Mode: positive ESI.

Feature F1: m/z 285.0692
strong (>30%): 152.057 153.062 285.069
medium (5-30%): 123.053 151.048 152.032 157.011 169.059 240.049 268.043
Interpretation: Tentative composition C9H14N2NaO7+. Retention 3.1 min.

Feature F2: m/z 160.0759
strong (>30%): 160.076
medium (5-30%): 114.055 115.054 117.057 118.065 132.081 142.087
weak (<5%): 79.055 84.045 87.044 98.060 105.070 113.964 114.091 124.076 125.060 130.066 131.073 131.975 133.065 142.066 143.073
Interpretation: C10H10NO+; most likely C10H9NO as [M+H]+. No structure assigned. (p = 0.89). Retention 3.0 min.
Annotated peaks: 79.055: C6H7+ loss of C4H3NO; 84.045: C4H6NO+ loss of C6H4; 105.070: C8H9+ loss of C2HNO; 115.054: C9H7+ loss of CH3NO; 117.057: C8H7N+•; 118.065: C8H8N+ loss of C2H2O; 130.066: C9H8N+ loss of CH2O; 132.081: C9H10N+ loss of CO; 133.065: C9H9O+ loss of HCN; 142.066: C10H8N+ loss of H2O; 160.076: precursor

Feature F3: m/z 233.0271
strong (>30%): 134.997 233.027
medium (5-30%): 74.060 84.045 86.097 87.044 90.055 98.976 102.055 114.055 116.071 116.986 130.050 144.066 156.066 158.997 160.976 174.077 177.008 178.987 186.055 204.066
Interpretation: No confident formula. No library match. Retention 3.0 min.

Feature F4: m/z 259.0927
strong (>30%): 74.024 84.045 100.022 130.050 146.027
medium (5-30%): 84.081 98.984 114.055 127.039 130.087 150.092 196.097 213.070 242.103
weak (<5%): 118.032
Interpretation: The ion is C10H15N2O6+. This scan alone may not settle the call. Retention 2.9 min.

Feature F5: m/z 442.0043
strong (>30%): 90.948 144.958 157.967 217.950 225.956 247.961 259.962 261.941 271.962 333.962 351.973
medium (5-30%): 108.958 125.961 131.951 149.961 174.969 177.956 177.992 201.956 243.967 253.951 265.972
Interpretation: Likely inorganic or metal-containing ion. (p = 0.80). Retention 2.9 min.

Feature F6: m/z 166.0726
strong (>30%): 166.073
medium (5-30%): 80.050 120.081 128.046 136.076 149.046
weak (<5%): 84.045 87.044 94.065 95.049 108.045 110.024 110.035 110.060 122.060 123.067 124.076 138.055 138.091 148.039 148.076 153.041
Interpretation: C6H8N5O+; most likely C6H7N5O as [M+H]+. No structure assigned. Retention 2.9 min.

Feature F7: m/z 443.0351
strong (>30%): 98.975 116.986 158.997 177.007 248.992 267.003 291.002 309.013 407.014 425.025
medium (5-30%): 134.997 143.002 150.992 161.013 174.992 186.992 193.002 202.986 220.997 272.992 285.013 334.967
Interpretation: Mass differences fit H2O to 425.025, 2 H2O to 407.014, C6H8O6 to 267.003. Formula candidates: C11H15N4O13S+ 0.22. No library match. Retention 2.9 min.

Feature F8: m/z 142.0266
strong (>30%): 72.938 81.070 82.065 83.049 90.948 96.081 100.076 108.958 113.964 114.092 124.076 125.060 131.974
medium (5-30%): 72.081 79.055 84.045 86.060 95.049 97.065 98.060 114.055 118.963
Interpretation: No confident formula. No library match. Retention 3.1 min.

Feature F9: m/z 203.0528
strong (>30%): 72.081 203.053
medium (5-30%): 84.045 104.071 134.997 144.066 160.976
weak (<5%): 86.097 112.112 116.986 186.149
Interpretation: Tentative composition C6H12NaO6+. This scan alone may not settle the call. Much of the strong signal is not assigned to this ion. Retention 3.0 min.

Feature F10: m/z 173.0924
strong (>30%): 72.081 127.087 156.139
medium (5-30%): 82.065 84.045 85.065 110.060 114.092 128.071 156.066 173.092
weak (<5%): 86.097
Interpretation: Tentative composition C7H13N2O3+. (p = 0.85). Retention 3.0 min.
Annotated peaks: 72.081: C4H10N+ loss of C3H3NO3; 82.065: C5H8N+ loss of C2H5NO3; 84.045: C4H6NO+ loss of C3H7NO2; 85.065: C5H9O+ loss of C2H4N2O2; 86.097: C5H12N+ loss of C2HNO3; 110.060: C6H8NO+ loss of CH5NO2; 114.092: C6H12NO+ loss of CHNO2; 127.087: C6H11N2O+ loss of CH2O2; 128.071: C6H10NO2+ loss of CH3NO; 156.066: C7H10NO3+ loss of NH3; 173.092: precursor

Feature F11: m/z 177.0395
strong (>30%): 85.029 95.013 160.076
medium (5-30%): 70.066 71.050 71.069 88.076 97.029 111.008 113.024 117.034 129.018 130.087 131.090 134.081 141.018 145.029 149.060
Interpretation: Mass differences fit 2 H2O to 141.018. By mass alone: 113.024 C5H5O3+, 111.008 C5H3O3+, 97.029 C5H5O2+, 85.029 C4H5O2+, 71.050 C4H7O+. No confident formula. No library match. Retention 3.0 min.

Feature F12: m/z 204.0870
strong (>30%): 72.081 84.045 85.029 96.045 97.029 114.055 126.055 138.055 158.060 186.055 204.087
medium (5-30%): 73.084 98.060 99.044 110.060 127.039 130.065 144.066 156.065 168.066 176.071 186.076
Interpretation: The ion is C8H14NO5+. Likely class: Organooxygen compounds. (p = 1.00). Retention 3.1 min.
Annotated peaks: 72.081: C4H10N+ loss of C4H4O5; 84.045: C4H6NO+ loss of C4H8O4; 85.029: C4H5O2+ loss of C4H9NO3; 96.045: C5H6NO+ loss of C3H8O4; 97.029: C5H5O2+ loss of C3H9NO3; 98.060: C5H8NO+ loss of C3H6O4; 99.044: C5H7O2+ loss of C3H7NO3; 110.060: C6H8NO+ loss of C2H6O4; 114.055: C5H8NO2+ loss of C3H6O3; 126.055: C6H8NO2+ loss of C2H6O3; 127.039: C6H7O3+ loss of C2H7NO2; 138.055: C7H8NO2+ loss of CH6O3; 144.066: C6H10NO3+ loss of C2H4O2; 156.065: C7H10NO3+ loss of CH4O2; 168.066: C8H10NO3+ loss of 2 H2O; 186.076: C8H12NO4+ loss of H2O; 204.087: precursor
Structure candidates, most likely first: CC1=NC2C(O1)OC(CO)C(O)C2O as [M+H]+ 20%; N-acetylglucosamine, CC(=O)NC1C(O)OC(CO)C(O)C1O as [M+H-H2O]+ 5%; not listed 75%

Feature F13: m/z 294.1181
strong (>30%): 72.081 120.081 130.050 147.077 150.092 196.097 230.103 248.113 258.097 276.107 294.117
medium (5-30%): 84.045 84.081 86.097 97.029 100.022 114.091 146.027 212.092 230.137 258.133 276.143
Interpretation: C11H20NO8+; most likely C11H19NO8 as [M+H]+. No structure assigned. Likely class: Carboxylic acids and derivatives. (p = 0.87). Retention 2.9 min.
Annotated peaks: 72.081: C4H10N+; 84.045: C4H6NO+; 84.081: C5H10N+; 86.097: C5H12N+; 97.029: C5H5O2+ loss of C6H15NO6; 114.091: C6H12NO+ loss of C5H8O7; 120.081: C8H10N+ loss of C3H10O8; 130.050: C5H8NO3+ loss of C6H12O5; 150.092: C9H12NO+ loss of C2H8O7; 196.097: C10H14NO3+ loss of CH6O5; 212.092: C10H14NO4+ loss of CH6O4; 230.103: C10H16NO5+ loss of CH2O2 + H2O; 248.113: C10H18NO6+ loss of CH2O2; 258.097: C11H16NO6+ loss of 2 H2O; 276.107: C11H18NO7+ loss of H2O; 294.117: precursor
Structure candidates for C11H19NO8 [M+H]+, most likely first: CC(C)C(NC(=O)C1OC(O)C(O)C(O)C1O)C(=O)O (in silico) 12%; CC(C)C(NC(=O)C(O)C(O)C(O)C(O)C=O)C(=O)O (in silico) 4%; not listed 84%

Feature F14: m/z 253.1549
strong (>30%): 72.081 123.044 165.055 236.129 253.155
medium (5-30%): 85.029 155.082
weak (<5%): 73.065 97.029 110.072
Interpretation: Likely N-(4-aminobutyl)-3-(3,4-dihydroxyphenyl)propanimidic acid, NCCCCNC(=O)CCc1ccc(O)c(O)c1 (C13H20N2O3, [M+H]+). Likely class: Phenols. (p = 0.76). Retention 3.1 min.
Annotated peaks: 72.081: C4H10N+ from *CCCCN; 73.065: C4H9O+ loss of C9H12N2O2; 85.029: C4H5O2+ loss of C9H16N2O; 97.029: C5H5O2+ loss of C8H16N2O; 123.044: C7H7O2+ from *Cc1ccc(O)c(O)c1; 155.082: C7H11N2O2+ loss of C6H10O; 165.055: C9H9O3+ from *C(=O)CCc1ccc(O)c(O)c1; 236.129: C13H18NO3+ loss of NH3; 253.155: precursor
Structure candidates for C13H20N2O3 [M+H]+, most likely first: N-(4-aminobutyl)-3-(3,4-dihydroxyphenyl)propanimidic acid, NCCCCNC(=O)CCc1ccc(O)c(O)c1 76%; not listed 24%

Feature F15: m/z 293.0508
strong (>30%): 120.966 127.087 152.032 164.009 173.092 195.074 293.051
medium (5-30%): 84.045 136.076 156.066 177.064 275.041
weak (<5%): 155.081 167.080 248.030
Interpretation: C7H15N2NaO7P+; most likely C7H15N2O7P as [M+Na]+. No structure assigned. Likely class: Carboxylic acids and derivatives. Another ion of the same compound would help confirm this. (p = 0.86). Retention 3.1 min.
Annotated peaks: 84.045: C4H6NO+; 127.087: C6H11N2O+ loss of CH4NaO6P; 152.032: C5H7NNaO3+ loss of C2H8NO4P; 155.081: C7H11N2O2+ loss of H4NaO5P; 156.066: C7H10NO3+ loss of H5NNaO4P; 164.009: C2H8NNaO4P+ loss of C5H7NO3; 195.074: C7H12N2NaO3+ loss of H3PO4; 248.030: C6H12NNaO6P+ loss of CH3NO; 275.041: C7H13N2NaO6P+ loss of H2O; 293.051: precursor

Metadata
Organism or sample type: Solanum lycopersicum
MS platform: Q Exactive
Preparation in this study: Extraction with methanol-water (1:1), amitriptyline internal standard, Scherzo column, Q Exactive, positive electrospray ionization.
Run details: extract: methanol-water (1:1); method: Scherzo column, positive ESI, Q Exactive; material: Mesocarp
Dataset: Tomato Endophyte Positive Mode
